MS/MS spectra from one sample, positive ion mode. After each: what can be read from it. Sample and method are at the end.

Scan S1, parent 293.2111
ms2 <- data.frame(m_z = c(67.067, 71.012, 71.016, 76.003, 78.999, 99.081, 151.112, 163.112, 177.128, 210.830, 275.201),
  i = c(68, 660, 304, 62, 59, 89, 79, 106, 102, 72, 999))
Losses from the precursor: H2O to 275.201. Fragments with one fitting formula: 163.112 C11H15O+, 151.112 C10H15O+. Retention time: 186 s.

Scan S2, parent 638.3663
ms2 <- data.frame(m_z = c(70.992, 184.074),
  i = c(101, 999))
Candidate ion formulas, none certain: C30H57NO11P+ 0.48. Retention time: 192 s.

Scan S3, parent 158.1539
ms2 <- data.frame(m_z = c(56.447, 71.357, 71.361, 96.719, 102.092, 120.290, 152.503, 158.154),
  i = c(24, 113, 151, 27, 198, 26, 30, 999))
The ion is C9H20NO+. This scan alone may not settle the call. Retention time: 205 s.

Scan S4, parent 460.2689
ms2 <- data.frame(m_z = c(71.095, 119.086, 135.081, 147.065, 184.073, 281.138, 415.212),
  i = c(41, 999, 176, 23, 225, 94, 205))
Losses from the precursor: C2H7N to 415.212. Candidate ion formulas, none certain: C26H38NO6+ 0.84. If C26H38NO6+: main product ions: 415.212 C24H31O6+, 281.138 C15H21O5+, 135.081 C9H11O+, 119.086 C9H11+. Retention time: 212 s.

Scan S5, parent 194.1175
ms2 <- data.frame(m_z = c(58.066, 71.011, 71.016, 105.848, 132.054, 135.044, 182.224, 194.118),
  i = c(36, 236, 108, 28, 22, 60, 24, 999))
Ion formula probably C11H16NO2+. Retention time: 218 s.

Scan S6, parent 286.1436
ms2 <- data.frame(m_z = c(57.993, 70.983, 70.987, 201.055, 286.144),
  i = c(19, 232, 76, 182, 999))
Ion formula probably C17H20NO3+. Retention time: 223 s.

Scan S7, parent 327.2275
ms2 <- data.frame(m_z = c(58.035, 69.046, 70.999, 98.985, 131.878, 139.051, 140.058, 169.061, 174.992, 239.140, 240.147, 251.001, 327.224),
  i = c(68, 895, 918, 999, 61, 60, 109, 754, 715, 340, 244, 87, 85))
Fragments with one fitting formula: 169.061 C7H9N2O3+, 139.051 C6H7N2O2+, 69.046 C3H5N2+. Retention time: 227 s.

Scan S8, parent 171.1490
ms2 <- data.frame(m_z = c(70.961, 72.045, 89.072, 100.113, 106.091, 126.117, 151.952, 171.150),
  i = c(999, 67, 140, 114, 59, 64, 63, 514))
The ion is C9H19N2O+. This scan alone may not settle the call. Some main peaks are unassigned, so the spectrum may be mixed. Retention time: 239 s.

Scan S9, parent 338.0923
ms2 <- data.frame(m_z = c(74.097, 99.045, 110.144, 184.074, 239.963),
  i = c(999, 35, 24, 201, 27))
Fragments with one fitting formula: 74.097 C4H12N+. Retention time: 269 s.

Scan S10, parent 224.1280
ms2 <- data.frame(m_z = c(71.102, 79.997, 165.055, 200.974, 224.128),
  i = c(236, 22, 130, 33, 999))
The ion is C12H18NO3+. This scan alone may not settle the call. Retention time: 279 s.

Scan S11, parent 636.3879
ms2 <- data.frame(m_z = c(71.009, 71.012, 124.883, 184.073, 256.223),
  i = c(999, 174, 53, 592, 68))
Ion formula probably C31H59NO10P+. This scan alone may not settle the call. Some main peaks are unassigned, so the spectrum may be mixed. Retention time: 315 s.

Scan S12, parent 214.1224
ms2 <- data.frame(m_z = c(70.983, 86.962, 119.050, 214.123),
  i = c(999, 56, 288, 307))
The ion is C14H16NO+. This scan alone may not settle the call. Some main peaks are unassigned, so the spectrum may be mixed. Retention time: 336 s.

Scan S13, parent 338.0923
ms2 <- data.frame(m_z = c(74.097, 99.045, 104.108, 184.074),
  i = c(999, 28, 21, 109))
Fragments with one fitting formula: 74.097 C4H12N+. Retention time: 345 s.

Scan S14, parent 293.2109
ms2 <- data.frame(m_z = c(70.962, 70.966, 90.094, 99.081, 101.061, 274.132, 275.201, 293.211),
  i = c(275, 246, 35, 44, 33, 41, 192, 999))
Losses from the precursor: H2O to 275.201. Fragments with one fitting formula: 99.081 C6H11O+. Retention time: 346 s.

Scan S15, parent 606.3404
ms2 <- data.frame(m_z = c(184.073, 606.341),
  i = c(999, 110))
Ion formula probably C29H53NO10P+. Likely class: Fatty Acyls. Retention time: 364 s.

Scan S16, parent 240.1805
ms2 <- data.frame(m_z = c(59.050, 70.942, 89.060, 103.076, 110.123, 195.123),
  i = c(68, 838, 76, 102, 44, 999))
[M+NH4]+ of C10H22O5; best candidate, uncertain: Tetraglyme, COCCOCCOCCOCCOC. Retention time: 365 s.
Assigned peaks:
59.050 C3H7O+
89.060 C4H9O2+
103.076 C5H11O2+
195.123 C8H19O5+ (loss of C2H7N)
Possible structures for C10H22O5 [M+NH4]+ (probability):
Tetraglyme, COCCOCCOCCOCCOC (62%)
something else (38%)

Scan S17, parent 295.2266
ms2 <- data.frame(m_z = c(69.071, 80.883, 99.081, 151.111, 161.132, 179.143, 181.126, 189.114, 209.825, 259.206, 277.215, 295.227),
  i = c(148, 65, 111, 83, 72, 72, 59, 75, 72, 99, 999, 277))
Ion formula probably C18H31O3+. This spectrum alone may not be enough to confirm it. Retention time: 369 s.

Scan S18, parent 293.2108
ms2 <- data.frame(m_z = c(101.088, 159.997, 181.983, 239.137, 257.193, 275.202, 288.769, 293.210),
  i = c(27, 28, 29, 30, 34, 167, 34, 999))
Likely formula C18H28O3 ([M+H]+, ion C18H29O3+). Retention time: 387 s.

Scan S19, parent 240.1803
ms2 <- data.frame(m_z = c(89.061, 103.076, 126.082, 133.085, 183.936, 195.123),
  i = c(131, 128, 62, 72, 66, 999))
Likely formula C10H22O5 ([M+NH4]+, ion C10H26NO5+). Likely class: Organooxygen compounds. Retention time: 426 s.
Assigned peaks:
89.061 C4H9O2+
103.076 C5H11O2+
195.123 C8H19O5+ (loss of C2H7N)
Possible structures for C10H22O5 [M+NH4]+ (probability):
3,6,9,12-Tetraoxatetradecan-1-ol, CCOCCOCCOCCOCCO (36%)
something else (64%)

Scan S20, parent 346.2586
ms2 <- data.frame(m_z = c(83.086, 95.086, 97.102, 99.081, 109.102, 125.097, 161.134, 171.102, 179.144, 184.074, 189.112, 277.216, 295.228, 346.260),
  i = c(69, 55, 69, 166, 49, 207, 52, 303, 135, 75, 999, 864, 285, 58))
Ion formula probably C18H36NO5+. Retention time: 444 s.
Assigned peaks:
83.086 C6H11+
95.086 C7H11+
97.102 C7H13+
99.081 C6H11O+
109.102 C8H13+
125.097 C8H13O+
171.102 C9H15O3+
179.144 C12H19O+
189.112 C9H17O4+
346.260 precursor

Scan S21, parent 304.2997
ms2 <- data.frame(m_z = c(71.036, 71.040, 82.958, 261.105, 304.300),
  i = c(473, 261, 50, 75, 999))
Ion formula probably C21H38N+. Retention time: 445 s.

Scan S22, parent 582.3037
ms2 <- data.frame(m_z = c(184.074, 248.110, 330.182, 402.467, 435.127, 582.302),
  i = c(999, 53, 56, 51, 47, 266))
Candidate ion formulas, none certain: C31H45NNaO8+ 0.31. Retention time: 477 s.

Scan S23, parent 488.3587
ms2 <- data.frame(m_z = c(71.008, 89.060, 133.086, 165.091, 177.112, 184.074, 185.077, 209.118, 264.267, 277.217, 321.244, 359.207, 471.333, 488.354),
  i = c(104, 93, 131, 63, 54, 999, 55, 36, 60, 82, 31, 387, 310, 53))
Losses from the precursor: NH3 to 471.333. Fragments with one fitting formula: 133.086 C6H13O3+, 89.060 C4H9O2+. Retention time: 569 s.

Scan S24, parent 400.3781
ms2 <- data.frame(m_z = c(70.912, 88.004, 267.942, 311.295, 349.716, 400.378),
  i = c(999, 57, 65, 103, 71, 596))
Ion formula probably C24H50NO3+. Some main peaks are unassigned, so the spectrum may be mixed. Retention time: 746 s.

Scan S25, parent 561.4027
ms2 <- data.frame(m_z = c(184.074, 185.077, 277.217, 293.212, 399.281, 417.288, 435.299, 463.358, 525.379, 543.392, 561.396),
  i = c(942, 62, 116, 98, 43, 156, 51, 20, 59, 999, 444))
Losses from the precursor: H2O to 543.392. Candidate ion formulas, none certain: C29H58N2O6P+ 0.20. Retention time: 751 s.

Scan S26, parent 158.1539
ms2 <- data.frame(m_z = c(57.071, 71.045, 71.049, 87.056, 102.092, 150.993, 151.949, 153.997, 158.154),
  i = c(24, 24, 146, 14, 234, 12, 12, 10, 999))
Likely formula C9H19NO ([M+H]+, ion C9H20NO+). Retention time: 752 s.
Assigned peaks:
57.071 C4H9+
71.049 C4H7O+ (loss of C5H13N)
102.092 C5H12NO+ (loss of C4H8)
158.154 precursor

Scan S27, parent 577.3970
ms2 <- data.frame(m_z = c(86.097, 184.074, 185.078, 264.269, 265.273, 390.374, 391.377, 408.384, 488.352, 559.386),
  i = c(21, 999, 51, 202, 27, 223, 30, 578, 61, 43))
Candidate ion formulas, none certain: C29H58N2O7P+ 0.17. Retention time: 755 s.

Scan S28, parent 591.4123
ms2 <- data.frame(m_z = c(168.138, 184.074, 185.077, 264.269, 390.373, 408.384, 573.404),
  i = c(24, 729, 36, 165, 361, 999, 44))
Ion formula probably C30H60N2O7P+. Another ion of the same compound would help confirm this. Retention time: 759 s.
Assigned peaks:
264.269 C18H34N+
390.373 C26H48NO+
408.384 C26H50NO2+
573.404 C30H58N2O6P+ (loss of H2O)

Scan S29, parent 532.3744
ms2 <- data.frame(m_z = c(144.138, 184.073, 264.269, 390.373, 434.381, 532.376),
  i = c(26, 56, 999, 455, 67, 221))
Ion formula probably C28H55NO6P+. Retention time: 759 s.
Assigned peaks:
264.269 C18H34N+
390.373 C26H48NO+
532.376 precursor
Possible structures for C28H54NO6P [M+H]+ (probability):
CCCCCCCCCCCCCC=CC(O)C(COP1(=O)OCCO1)NC(=O)CCCCCCC (41%)
something else (59%)

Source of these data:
Mass spectrometer: Q Exactive
Preparation in this study: Mouse whole brain chloroform lipid extract diluted 3x; reverse phase LC, Q Exactive, positive electrospray, MS/MS with inclusion list at several collision energies.
Run details: material: lipid standard mix; method: reverse phase LC, Q Exactive, positive mode; run type: standard
Study: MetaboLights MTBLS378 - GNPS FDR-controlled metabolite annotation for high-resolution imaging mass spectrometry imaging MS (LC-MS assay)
Tags: GNPS Metabolomics MetaboLights
